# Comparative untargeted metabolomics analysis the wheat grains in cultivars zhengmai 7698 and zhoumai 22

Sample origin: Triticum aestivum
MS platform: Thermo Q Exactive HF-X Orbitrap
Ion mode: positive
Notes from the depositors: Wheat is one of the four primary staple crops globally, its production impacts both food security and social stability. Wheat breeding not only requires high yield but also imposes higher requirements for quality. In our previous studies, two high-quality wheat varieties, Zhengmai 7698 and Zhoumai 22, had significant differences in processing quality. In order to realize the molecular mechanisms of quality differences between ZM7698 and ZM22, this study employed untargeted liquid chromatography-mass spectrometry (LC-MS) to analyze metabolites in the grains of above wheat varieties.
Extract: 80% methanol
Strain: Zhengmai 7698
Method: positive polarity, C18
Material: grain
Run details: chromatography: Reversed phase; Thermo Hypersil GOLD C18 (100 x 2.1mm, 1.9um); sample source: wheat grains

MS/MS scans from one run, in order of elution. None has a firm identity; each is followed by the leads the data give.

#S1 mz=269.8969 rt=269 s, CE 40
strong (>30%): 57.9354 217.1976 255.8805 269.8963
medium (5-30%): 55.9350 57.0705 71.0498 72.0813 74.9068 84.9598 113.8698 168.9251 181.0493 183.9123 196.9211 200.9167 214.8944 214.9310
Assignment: Reads as inorganic or metal-containing ion. The spectrum may be mixed.

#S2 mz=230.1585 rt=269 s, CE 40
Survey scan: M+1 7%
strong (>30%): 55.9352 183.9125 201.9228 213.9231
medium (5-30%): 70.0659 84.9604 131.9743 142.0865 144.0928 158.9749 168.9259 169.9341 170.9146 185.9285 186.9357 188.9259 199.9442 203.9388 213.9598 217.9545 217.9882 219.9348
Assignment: Tentative composition C11H21N2O3+. The selected precursor is its M+1 isotope peak.

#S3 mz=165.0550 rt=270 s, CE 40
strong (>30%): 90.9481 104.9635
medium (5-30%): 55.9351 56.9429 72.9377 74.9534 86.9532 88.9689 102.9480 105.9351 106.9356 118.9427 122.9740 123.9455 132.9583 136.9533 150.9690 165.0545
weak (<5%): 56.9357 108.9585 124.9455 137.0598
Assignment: Reads as inorganic or metal-containing ion. The spectrum may be mixed.

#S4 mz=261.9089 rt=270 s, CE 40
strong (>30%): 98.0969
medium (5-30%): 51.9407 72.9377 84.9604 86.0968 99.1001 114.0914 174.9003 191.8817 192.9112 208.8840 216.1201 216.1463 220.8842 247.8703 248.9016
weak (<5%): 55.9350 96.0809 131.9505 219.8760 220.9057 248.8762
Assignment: Unknown. The spectrum may be mixed.

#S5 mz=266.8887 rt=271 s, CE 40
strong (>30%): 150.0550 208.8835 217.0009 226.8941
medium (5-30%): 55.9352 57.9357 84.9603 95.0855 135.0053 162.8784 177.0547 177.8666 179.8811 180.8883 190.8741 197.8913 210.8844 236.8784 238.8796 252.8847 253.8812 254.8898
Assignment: Reads as inorganic or metal-containing ion. The spectrum may be mixed.

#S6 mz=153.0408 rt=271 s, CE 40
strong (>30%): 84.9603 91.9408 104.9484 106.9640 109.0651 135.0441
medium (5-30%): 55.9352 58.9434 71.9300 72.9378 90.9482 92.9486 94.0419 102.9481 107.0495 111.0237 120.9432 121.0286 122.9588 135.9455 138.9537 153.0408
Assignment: Small ions: 107.0495 C7H7O+. The spectrum may be mixed.

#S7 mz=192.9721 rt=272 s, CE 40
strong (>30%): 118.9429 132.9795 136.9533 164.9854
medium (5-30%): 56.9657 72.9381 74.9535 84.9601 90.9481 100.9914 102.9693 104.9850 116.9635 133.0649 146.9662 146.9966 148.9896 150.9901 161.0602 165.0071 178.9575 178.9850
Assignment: Reads as inorganic or metal-containing ion. The spectrum may be mixed.

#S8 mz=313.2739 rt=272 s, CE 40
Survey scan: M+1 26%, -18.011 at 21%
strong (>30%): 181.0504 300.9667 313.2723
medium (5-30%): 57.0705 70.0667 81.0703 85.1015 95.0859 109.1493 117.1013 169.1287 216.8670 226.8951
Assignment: Small ions: 95.0859 C7H11+, 85.1015 C6H13+, 81.0703 C6H9+, 57.0705 C4H9+.

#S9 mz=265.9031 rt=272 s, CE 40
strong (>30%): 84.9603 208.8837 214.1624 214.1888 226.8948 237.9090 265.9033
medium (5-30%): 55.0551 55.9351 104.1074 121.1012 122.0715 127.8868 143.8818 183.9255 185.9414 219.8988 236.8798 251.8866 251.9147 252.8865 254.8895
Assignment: Reads as inorganic or metal-containing ion. The spectrum may be mixed.

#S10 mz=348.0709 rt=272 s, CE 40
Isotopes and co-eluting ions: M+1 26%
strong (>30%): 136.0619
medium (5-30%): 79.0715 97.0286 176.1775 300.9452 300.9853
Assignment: Tentatively adenosine 5'-monophosphate, Nc1ncnc2c1ncn2C1OC(COP(=O)(O)O)C(O)C1O (C10H14N5O7P, [M+H]+).
Assigned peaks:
- 136.0619 C5H6N5+
- 97.0286 C5H5O2+
Structure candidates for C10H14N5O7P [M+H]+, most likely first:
- 61% adenosine 5'-monophosphate, Nc1ncnc2c1ncn2C1OC(COP(=O)(O)O)C(O)C1O
- 39% something else

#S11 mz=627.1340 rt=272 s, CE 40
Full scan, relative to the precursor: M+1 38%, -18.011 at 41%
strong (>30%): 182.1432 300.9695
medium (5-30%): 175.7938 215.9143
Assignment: Reads as inorganic or metal-containing ion.

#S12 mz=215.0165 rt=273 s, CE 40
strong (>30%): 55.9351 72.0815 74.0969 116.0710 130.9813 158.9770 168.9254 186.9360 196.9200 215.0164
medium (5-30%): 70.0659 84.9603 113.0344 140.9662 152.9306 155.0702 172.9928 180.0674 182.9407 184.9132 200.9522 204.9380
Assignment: Reads as inorganic or metal-containing ion. The spectrum may be mixed.

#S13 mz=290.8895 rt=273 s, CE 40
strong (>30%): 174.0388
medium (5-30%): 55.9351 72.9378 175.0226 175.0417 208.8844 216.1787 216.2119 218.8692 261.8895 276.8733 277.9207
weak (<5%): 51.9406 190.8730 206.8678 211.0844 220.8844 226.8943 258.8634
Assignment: Reads as inorganic or metal-containing ion. The spectrum may be mixed.

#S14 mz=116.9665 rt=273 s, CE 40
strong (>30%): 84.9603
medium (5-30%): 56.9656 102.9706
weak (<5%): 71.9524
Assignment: Reads as inorganic or metal-containing ion. The spectrum may be mixed.

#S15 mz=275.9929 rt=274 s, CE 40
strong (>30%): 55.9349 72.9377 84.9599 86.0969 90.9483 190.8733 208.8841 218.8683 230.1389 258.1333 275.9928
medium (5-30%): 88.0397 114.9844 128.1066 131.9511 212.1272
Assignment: Unassigned. The spectrum may be mixed.
